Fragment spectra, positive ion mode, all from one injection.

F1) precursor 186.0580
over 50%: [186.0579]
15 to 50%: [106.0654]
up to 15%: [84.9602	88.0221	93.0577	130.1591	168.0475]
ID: Tentative composition C8H12NO2S+. RT = 6.7 min.
Peaks: 88.0221 C3H6NS+ (loss of C5H6O2) | 93.0577 C6H7N+• | 106.0654 C7H8N+ (loss of CH4O2S) | 168.0475 C8H10NOS+ (loss of H2O) | 186.0579 C8H12NO2S+ precursor

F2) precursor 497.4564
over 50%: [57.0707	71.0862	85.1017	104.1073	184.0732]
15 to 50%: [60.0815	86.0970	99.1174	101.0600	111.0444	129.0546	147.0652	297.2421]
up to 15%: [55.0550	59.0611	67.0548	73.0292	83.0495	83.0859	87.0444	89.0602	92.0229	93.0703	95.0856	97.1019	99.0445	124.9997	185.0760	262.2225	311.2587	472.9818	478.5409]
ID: By mass alone: 129.0546 C6H9O3+, 111.0444 C6H7O2+, 104.1073 C5H14NO+, 101.0600 C5H9O2+, 99.1174 C7H15+, 99.0445 C5H7O2+, 97.1019 C7H13+, 93.0703 C7H9+, 89.0602 C4H9O2+, 87.0444 C4H7O2+, 86.0970 C5H12N+, 85.1017 C6H13+, 83.0859 C6H11+, 83.0495 C5H7O+, 71.0862 C5H11+, 67.0548 C5H7+, 60.0815 C3H10N+. RT = 6.7 min

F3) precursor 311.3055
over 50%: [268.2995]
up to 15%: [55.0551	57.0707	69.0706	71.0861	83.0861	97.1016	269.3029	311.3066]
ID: Composition C19H39N2O+; not identified further. RT = 6.7 min

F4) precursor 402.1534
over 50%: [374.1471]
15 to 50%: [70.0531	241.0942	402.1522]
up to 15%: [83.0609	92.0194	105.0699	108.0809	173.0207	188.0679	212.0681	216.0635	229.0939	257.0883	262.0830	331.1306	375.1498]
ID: By mass alone: 105.0699 C8H9+, 83.0609 C4H7N2+. RT = 6.7 min

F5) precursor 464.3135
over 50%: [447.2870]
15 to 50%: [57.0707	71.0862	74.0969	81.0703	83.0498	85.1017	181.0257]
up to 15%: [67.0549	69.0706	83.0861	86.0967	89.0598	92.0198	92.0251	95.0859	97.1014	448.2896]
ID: Tentative composition C23H47NO6P+. This spectrum alone may not be enough to confirm it. RT = 6.7 min.
Peaks: 57.0707 C4H9+ | 67.0549 C5H7+ | 69.0706 C5H9+ | 71.0862 C5H11+ | 74.0969 C4H12N+ | 81.0703 C6H9+ | 83.0498 C5H7O+ | 83.0861 C6H11+ | 85.1017 C6H13+ | 86.0967 C5H12N+ | 95.0859 C7H11+ | 97.1014 C7H13+ | 181.0257 C5H10O5P+ | 447.2870 C23H44O6P+ (loss of NH3)

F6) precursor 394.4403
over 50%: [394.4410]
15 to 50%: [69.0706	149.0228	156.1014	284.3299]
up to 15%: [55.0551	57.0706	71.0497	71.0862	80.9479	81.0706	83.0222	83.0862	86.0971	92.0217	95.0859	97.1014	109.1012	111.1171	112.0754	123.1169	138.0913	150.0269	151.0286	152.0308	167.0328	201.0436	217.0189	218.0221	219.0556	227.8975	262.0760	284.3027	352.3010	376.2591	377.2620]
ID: By mass alone: 138.0913 C8H12NO+, 123.1169 C9H15+, 111.1171 C8H15+, 109.1012 C8H13+, 97.1014 C7H13+, 95.0859 C7H11+, 86.0971 C5H12N+, 83.0862 C6H11+, 81.0706 C6H9+, 71.0862 C5H11+, 71.0497 C4H7O+, 69.0706 C5H9+. RT = 6.7 min

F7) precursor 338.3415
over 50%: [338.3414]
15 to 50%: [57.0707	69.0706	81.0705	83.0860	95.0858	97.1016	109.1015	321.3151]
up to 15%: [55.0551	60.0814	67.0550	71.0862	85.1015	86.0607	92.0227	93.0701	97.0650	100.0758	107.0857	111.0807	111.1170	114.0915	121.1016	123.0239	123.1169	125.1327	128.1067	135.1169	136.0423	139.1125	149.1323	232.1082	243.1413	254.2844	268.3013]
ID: A weak lead: FA 22:1 amide, C22H43NO, [M+H]+. RT = 6.7 min.
Peaks: 55.0551 C4H7+ | 57.0707 C4H9+ | 60.0814 C3H10N+ | 67.0550 C5H7+ | 69.0706 C5H9+ | 71.0862 C5H11+ | 81.0705 C6H9+ | 83.0860 C6H11+ | 85.1015 C6H13+ | 86.0607 C4H8NO+ | 93.0701 C7H9+ | 95.0858 C7H11+ | 97.0650 C6H9O+ | 97.1016 C7H13+ | 100.0758 C5H10NO+ | 107.0857 C8H11+ | 109.1015 C8H13+ | 111.0807 C7H11O+ | 111.1170 C8H15+ | 114.0915 C6H12NO+ | 121.1016 C9H13+ | 123.1169 C9H15+ | 125.1327 C9H17+ | 128.1067 C7H14NO+ | 135.1169 C10H15+ | 139.1125 C9H15O+ | 149.1323 C11H17+ | 254.2844 C17H36N+ (loss of C5H8O) | 268.3013 C18H38N+ (loss of C4H6O) | 321.3151 C22H41O+ (loss of NH3) | 338.3414 C22H44NO+ precursor

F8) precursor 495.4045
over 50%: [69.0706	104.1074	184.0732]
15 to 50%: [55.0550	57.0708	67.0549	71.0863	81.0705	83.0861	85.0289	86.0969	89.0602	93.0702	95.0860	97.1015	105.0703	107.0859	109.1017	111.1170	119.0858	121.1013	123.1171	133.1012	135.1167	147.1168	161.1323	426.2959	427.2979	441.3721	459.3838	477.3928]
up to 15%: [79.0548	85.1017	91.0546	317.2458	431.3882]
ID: Losses from the precursor: 2 H2O to 459.3838. By mass alone: 147.1168 C11H15+, 135.1167 C10H15+, 133.1012 C10H13+, 123.1171 C9H15+, 121.1013 C9H13+, 119.0858 C9H11+, 111.1170 C8H15+, 109.1017 C8H13+, 107.0859 C8H11+, 105.0703 C8H9+, 104.1074 C5H14NO+, 97.1015 C7H13+, 95.0860 C7H11+, 93.0702 C7H9+, 91.0546 C7H7+, 89.0602 C4H9O2+, 86.0969 C5H12N+, 85.1017 C6H13+, 85.0289 C4H5O2+, 83.0861 C6H11+, 81.0705 C6H9+, 79.0548 C6H7+, 71.0863 C5H11+, 69.0706 C5H9+, 67.0549 C5H7+. RT = 6.7 min

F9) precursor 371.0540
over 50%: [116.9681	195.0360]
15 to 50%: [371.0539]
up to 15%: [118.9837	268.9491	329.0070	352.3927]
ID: Likely metal adduct ion. RT = 6.7 min

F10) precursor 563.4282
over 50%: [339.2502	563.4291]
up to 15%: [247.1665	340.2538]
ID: Tentative composition C32H60NaO6+. RT = 6.8 min

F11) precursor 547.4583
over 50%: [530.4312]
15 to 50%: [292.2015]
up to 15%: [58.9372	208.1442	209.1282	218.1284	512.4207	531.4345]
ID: Ion C32H59N4O3+, likely [M+NH4]+ of C32H55N3O3; structure open. RT = 6.8 min

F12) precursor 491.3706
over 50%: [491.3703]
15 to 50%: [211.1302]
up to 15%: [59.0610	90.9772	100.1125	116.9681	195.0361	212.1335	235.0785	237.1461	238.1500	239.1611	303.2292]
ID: Ion C28H52NaO5+, likely [M+Na]+ of C28H52O5; structure open. Another ion of the same compound would help confirm this. RT = 6.8 min.
Peaks: 211.1302 C10H20NaO3+ | 237.1461 C12H22NaO3+ | 491.3703 C28H52NaO5+ precursor

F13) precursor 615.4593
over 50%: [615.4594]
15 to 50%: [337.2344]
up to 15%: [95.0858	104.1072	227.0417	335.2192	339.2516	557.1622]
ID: Tentative composition C36H64NaO6+. RT = 6.8 min

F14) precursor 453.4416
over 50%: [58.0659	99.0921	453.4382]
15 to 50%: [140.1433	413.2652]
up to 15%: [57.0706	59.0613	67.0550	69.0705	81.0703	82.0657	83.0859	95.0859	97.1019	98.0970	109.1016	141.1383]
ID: By mass alone: 140.1433 C9H18N+, 99.0921 C5H11N2+, 98.0970 C6H12N+, 95.0859 C7H11+, 82.0657 C5H8N+, 81.0703 C6H9+, 69.0705 C5H9+. RT = 6.8 min

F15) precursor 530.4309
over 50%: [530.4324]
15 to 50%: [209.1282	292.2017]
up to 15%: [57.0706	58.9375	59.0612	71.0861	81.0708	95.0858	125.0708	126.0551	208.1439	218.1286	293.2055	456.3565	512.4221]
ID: Tentative composition C32H56N3O3+. Another ion of the same compound would help confirm this. RT = 6.8 min.
Peaks: 57.0706 C4H9+ | 59.0612 C2H7N2+ | 71.0861 C5H11+ | 81.0708 C6H9+ | 95.0858 C7H11+ | 125.0708 C6H9N2O+ | 126.0551 C6H8NO2+ | 209.1282 C11H17N2O2+ | 218.1286 C12H16N3O+ | 512.4221 C32H54N3O2+ (loss of H2O) | 530.4324 C32H56N3O3+ precursor

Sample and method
Source: Homo sapiens
MS platform: Q-Exactive MS
Study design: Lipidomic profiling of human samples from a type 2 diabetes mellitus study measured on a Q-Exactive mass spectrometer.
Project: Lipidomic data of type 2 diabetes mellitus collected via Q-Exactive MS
Tags: metabolomics
Repository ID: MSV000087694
